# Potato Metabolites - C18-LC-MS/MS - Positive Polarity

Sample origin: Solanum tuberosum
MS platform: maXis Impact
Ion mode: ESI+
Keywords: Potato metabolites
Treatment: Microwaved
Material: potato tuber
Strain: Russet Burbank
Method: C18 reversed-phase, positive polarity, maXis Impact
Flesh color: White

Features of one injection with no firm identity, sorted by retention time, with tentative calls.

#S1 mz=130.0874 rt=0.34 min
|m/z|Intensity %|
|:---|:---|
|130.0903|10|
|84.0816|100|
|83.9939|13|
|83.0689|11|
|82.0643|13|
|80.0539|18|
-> Losses from the precursor: CH2O2 to 84.0816. By mass alone: 84.0816 C5H10N+. Possible markers: 84.0816 (lysine or pipecolate immonium). Formula: undetermined. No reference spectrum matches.

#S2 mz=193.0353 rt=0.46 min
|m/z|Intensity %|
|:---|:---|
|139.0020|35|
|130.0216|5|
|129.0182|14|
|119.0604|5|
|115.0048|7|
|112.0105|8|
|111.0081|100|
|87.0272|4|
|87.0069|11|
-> Losses from the precursor: CH2O2 + H2O to 129.0182. Likely Citric acid, O=C(O)CC(O)(CC(=O)O)C(=O)O (C6H8O7, [M+H]+). A better scan would help confirm this.
Candidates for C6H8O7 [M+H]+, with the chance of each: 71% Citric acid, O=C(O)CC(O)(CC(=O)O)C(=O)O; 10% 2-(dioxiran-3-ylmethyl)-2-hydroxybutanedioic acid, O=C(O)CC(O)(CC1OO1)C(=O)O; 19% none of these

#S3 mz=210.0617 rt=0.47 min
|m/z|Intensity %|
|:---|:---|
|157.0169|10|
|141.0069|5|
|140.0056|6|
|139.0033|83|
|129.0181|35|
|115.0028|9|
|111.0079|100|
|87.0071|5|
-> Likely Citric acid, O=C(O)CC(O)(CC(=O)O)C(=O)O (C6H8O7, [M+NH4]+). Likely class: Carboxylic acids and derivatives.
Candidates for C6H8O7 [M+NH4]+, with the chance of each: 78% Citric acid, O=C(O)CC(O)(CC(=O)O)C(=O)O; 22% none of these

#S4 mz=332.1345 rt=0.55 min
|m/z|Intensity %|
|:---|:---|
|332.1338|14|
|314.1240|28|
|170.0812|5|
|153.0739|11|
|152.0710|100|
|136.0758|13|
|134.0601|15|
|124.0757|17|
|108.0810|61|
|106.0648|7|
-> Losses from the precursor: H2O to 314.1240, C6H12O6 to 152.0710. Tentatively Pyridoxine + O-Hex, Cc1ncc(COC2OC(CO)C(O)C(O)C2O)c(CO)c1O or a related isomer (C14H21NO8, [M+H]+). Likely class: Pyridines and derivatives.
Candidates for C14H21NO8 [M+H]+, with the chance of each: 24% Pyridoxine + O-Hex, Cc1ncc(COC2OC(CO)C(O)C(O)C2O)c(CO)c1O; 6% Cc1ncc(COCC2OC(O)C(O)C(O)C2O)c(CO)c1O; 4% Cc1ncc(COC2(CO)OC(CO)C(O)C2O)c(CO)c1O; 66% none of these

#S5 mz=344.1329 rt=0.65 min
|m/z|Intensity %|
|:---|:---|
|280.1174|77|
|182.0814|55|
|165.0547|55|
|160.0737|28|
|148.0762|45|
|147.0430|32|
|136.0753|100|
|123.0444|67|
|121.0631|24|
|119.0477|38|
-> Losses from the precursor: CH2O2 + H2O to 280.1174, C6H10O5 to 182.0814. [M+H]+ of C15H21NO8; probably N-Fructosyl tyrosine, O=C(O)C(Cc1ccc(O)cc1)NCC1(O)OC(CO)C(O)C1O or a near isomer. Likely class: Carboxylic acids and derivatives.
Candidates for C15H21NO8 [M+H]+, with the chance of each: 16% N-(1-deoxy-fructopyranos-1-yl)-tyrosine betaine, O=C(O)C(Cc1ccc(O)cc1)NCC1(O)OCC(O)C(O)C1O; 16% N-Fructosyl tyrosine, O=C(O)C(Cc1ccc(O)cc1)NCC1(O)OC(CO)C(O)C1O; 4% O=C(O)C(Cc1ccc(O)cc1)NCC(=O)C(O)C(O)C(O)CO; 64% none of these

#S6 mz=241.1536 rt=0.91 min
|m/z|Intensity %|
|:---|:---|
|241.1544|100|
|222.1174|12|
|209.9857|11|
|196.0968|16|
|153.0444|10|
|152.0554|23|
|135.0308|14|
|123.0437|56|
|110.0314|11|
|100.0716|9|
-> Losses from the precursor: C2H7N to 196.0968. Best ion formula, uncertain: C12H21N2O3+. A better scan would help confirm this.

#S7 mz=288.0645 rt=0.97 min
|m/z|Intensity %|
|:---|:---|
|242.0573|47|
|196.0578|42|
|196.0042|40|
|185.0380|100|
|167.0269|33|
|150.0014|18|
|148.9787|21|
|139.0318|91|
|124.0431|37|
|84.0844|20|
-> Best ion formula, uncertain: C10H14N3O5S+.

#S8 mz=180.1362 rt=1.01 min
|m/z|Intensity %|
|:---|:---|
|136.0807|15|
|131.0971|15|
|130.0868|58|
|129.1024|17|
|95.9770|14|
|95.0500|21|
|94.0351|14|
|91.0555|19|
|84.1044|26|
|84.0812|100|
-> By mass alone: 84.0812 C5H10N+. Possible markers: 84.0812 (lysine or pipecolate immonium). Formula: undetermined. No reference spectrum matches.

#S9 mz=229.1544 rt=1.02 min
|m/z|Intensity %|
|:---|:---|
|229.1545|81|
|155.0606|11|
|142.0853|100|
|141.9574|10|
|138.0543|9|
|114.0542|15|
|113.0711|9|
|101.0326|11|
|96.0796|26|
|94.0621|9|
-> Best ion formula, uncertain: C11H21N2O3+.

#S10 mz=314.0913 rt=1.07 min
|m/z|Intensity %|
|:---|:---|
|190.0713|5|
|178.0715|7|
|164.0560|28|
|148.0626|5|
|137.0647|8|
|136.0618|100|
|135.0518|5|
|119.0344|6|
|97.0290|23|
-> C11H16N5O4S+; most likely C11H15N5O4S as [M+H]+. No structure assigned. Likely class: 5'-deoxyribonucleosides.
Candidates for C11H15N5O4S [M+H]+, with the chance of each: 30% 5'-Deoxy-5'-(methylsulfinyl)adenosine, C[S+]([O-])CC1OC(n2cnc3c(N)ncnc32)C(O)C1O; 70% none of these

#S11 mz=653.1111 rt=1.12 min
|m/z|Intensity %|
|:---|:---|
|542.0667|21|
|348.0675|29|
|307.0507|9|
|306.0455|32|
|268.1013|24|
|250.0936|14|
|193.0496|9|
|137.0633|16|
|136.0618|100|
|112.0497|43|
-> Tentatively Nc1ccn(C2OC(COP(=O)(O)OC3C(COP(=O)(O)O)OC(n4cnc5c(N)ncnc54)C3O)C(O)C2O)c(=O)n1 or a related isomer (C19H26N8O14P2, [M+H]+). Likely class: Pyrimidine nucleotides.
Candidates for C19H26N8O14P2 [M+H]+, with the chance of each: 30% Nc1ccn(C2OC(COP(=O)(O)OC3C(CO)OC(n4cnc5c(N)ncnc54)C3O)C(OP(=O)(O)O)C2O)c(=O)n1; 5% Nc1ccn(C2OC(COP(=O)(O)OC3C(COP(=O)(O)O)OC(n4cnc5c(N)ncnc54)C3O)C(O)C2O)c(=O)n1; 4% Nc1ccn(C2OC(COP(=O)(O)O)C(OP(=O)(O)OCC3OC(n4cnc5c(N)ncnc54)C(O)C3O)C2O)c(=O)n1 (in silico); 61% none of these

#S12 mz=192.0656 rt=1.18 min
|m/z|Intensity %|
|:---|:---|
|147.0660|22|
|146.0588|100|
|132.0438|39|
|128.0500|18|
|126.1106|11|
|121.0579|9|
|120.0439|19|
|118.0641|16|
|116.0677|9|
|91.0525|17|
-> Losses from the precursor: C2H4O2 to 132.0438, CH2O2 + H2O to 128.0500. C10H10NO3+; most likely C10H9NO3 as [M+H]+. No structure assigned.

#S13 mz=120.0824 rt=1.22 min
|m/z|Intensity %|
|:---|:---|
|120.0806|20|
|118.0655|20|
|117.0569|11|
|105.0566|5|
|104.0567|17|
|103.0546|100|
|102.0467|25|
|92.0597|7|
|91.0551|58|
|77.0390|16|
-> By mass alone: 118.0655 C8H8N+, 103.0546 C8H7+, 91.0551 C7H7+, 77.0390 C6H5+. Possible markers: 91.0551 (benzyl or tropylium). Formula: undetermined. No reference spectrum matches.

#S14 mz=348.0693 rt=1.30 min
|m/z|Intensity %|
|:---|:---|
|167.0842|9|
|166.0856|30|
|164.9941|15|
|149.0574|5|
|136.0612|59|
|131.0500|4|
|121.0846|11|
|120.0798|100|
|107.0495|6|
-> [M+H]+ of C10H14N5O7P; probably 3'-AMP, Nc1ncnc2c1ncn2C1OC(CO)C(OP(=O)(O)O)C1O or a near isomer.
Candidates for C10H14N5O7P [M+H]+, with the chance of each: 19% N=C1N=CN=C2C1N=CN2C1OC(CO)C(O)C1OP(=O)(O)O; 16% 3'-AMP, Nc1ncnc2c1ncn2C1OC(CO)C(OP(=O)(O)O)C1O; 3% Nc1ncnc2c1ncn2C1OC(CO)C2OP(O)(O)(O)OC21; 62% none of these

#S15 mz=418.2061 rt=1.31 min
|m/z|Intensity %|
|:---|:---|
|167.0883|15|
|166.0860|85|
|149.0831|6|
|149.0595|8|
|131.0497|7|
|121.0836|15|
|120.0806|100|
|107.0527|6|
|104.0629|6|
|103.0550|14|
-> By mass alone: 103.0550 C8H7+. Formula: undetermined. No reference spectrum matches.

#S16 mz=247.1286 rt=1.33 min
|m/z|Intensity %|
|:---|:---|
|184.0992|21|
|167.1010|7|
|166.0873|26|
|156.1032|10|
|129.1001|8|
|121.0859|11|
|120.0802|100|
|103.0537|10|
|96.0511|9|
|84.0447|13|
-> Best ion formula, uncertain: C10H19N2O5+. A better scan would help confirm this.

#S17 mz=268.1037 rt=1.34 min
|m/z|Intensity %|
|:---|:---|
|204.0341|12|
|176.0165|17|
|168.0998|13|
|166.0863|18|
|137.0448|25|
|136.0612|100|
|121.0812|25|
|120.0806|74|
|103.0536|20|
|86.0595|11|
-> Losses from the precursor: C5H8O4 to 136.0612. Tentatively Adenosine, Nc1ncnc2c1ncn2C1OC(CO)C(O)C1O or a related isomer (C10H13N5O4, [M+H]+). Likely class: Purine nucleosides.
Candidates for C10H13N5O4 [M+H]+, with the chance of each: 26% Adenosine, Nc1ncnc2c1ncn2C1OC(CO)C(O)C1O; 3% 2-(hydroxymethyl)-5-(2-imino-1H-purin-9-yl)oxolane-3,4-diol, N=c1nc2c(c[nH]1)ncn2C1OC(CO)C(O)C1O; 71% none of these

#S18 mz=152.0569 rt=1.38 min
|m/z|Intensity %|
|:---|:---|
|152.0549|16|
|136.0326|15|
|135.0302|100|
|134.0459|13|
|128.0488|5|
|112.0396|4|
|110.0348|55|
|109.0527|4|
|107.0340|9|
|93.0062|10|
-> Losses from the precursor: NH3 to 135.0302, H2O to 134.0459. Ion formula C5H6N5O+; adduct and structure open. A better scan would help confirm this.

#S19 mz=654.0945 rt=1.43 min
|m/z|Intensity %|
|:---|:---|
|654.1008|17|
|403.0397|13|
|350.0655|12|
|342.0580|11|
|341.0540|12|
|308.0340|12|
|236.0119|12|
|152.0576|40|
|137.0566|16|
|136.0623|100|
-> C19H26N7O15P2+; most likely C19H25N7O15P2 as [M+H]+. No structure assigned.
Candidates for C19H25N7O15P2 [M+H]+, with the chance of each: 35% Nc1ncnc2c1ncn2C1OC(CO)C(OP(=O)(O)OCC2OC(n3ccc(=O)[nH]c3=O)C(O)C2OP(=O)(O)O)C1O; 5% Nc1ncnc2c1ncn2C1OC(COP(=O)(O)OP(=O)(O)OCC2OC(n3ccc(=O)[nH]c3=O)C(O)C2O)C(O)C1O; 4% Nc1ncnc2c1ncn2C1OC(COP(=O)(OCC2OC(n3ccc(=O)[nH]c3=O)C(O)C2O)OP(=O)(O)O)C(O)C1O; 3% Nc1ncnc2c1ncn2C1OC(COP(=O)(O)C2(O)C(CO)OC(n3ccc(=O)[nH]c3=O)C2OP(=O)(O)O)C(O)C1O; 53% none of these

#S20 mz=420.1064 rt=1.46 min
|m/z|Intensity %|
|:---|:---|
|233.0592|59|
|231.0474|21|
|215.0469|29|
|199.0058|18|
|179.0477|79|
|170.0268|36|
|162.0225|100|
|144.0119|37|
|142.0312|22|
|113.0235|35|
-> Best ion formula, uncertain: C15H22N3O9S+. Likely class: Carboxylic acids and derivatives.
Candidates for C15H21N3O9S [M+H]+, with the chance of each: 11% NC(CCC(=O)NC(CSC1CC(=O)OC(=O)C1)C(=O)NCC(=O)O)C(=O)O (in silico); 4% NC(CCC(=O)NC(CSC1CC(=O)C(O)=C1O)C(=O)NCC(=O)O)C(=O)O (in silico); 85% none of these

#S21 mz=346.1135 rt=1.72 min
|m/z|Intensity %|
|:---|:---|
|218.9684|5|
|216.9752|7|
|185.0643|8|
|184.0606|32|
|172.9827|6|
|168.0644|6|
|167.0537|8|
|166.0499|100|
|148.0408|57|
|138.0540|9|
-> Losses from the precursor: C6H10O5 to 184.0606, C6H12O6 to 166.0499. C14H20NO9+; most likely C14H19NO9 as [M+H]+. No structure assigned.

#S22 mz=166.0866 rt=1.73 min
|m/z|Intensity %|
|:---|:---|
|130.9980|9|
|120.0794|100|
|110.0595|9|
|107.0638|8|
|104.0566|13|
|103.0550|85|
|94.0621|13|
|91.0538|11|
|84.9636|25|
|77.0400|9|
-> Losses from the precursor: C2H5NO2 to 91.0538. Best ion formula, uncertain: C9H12NO2+. A better scan would help confirm this.

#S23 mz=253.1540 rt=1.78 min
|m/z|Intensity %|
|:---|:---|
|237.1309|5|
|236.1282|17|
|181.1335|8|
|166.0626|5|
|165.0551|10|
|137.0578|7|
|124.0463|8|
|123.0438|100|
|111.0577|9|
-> Losses from the precursor: NH3 to 236.1282. Tentatively N-(4-aminobutyl)-3-(3,4-dihydroxyphenyl)propanimidic acid, NCCCCNC(=O)CCc1ccc(O)c(O)c1 (C13H20N2O3, [M+H]+). Likely class: Phenols.
Candidates for C13H20N2O3 [M+H]+, with the chance of each: 69% N-(4-aminobutyl)-3-(3,4-dihydroxyphenyl)propanimidic acid, NCCCCNC(=O)CCc1ccc(O)c(O)c1; 31% none of these

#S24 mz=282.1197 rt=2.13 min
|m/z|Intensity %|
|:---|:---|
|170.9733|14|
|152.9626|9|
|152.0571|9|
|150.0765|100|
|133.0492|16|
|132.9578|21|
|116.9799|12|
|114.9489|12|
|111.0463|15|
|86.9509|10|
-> Losses from the precursor: C5H8O4 to 150.0765. Best ion formula, uncertain: C11H16N5O4+.

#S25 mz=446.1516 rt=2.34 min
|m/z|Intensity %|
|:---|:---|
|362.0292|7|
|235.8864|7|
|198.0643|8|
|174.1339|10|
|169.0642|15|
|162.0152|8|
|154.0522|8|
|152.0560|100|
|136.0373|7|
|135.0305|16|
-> By mass alone: 174.1339 C6H16N5O+. Formula: undetermined. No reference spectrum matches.

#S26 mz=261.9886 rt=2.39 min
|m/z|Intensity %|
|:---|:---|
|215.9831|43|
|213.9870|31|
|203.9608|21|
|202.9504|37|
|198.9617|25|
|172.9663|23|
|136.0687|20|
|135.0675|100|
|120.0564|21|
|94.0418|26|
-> Losses from the precursor: CH2O2 to 215.9831. Candidate ion formulas, none certain: C9H10BrFNO2+ 0.08. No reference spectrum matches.

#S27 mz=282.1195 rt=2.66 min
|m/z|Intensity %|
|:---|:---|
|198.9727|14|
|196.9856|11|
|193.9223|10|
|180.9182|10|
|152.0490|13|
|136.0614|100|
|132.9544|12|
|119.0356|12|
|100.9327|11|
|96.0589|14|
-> Losses from the precursor: C6H10O4 to 136.0614. C11H16N5O4+; most likely C11H15N5O4 as [M+H]+. No structure assigned.

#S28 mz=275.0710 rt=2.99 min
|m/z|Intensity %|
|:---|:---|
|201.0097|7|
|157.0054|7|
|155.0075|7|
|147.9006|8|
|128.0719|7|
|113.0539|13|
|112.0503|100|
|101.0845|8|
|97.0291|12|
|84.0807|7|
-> By mass alone: 128.0719 C6H10NO2+, 97.0291 C5H5O2+, 84.0807 C5H10N+. Formula: undetermined. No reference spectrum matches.

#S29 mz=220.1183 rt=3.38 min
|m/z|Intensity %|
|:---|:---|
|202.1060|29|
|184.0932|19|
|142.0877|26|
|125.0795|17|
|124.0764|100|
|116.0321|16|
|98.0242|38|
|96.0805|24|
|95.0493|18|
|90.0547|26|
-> Likely pantothenic acid, CC(C)(CO)C(O)C(=O)NCCC(=O)O (C9H17NO5, [M+H]+). Likely class: Organooxygen compounds.
Candidates for C9H17NO5 [M+H]+, with the chance of each: 88% pantothenic acid, CC(C)(CO)C(O)C(=O)NCCC(=O)O; 12% none of these

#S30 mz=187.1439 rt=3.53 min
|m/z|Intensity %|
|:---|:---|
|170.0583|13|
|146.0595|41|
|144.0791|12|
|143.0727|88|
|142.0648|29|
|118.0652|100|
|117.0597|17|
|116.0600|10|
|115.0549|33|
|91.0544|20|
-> C9H19N2O2+; most likely C9H18N2O2 as [M+H]+. No structure assigned. Much of the strong signal is not assigned to this ion.
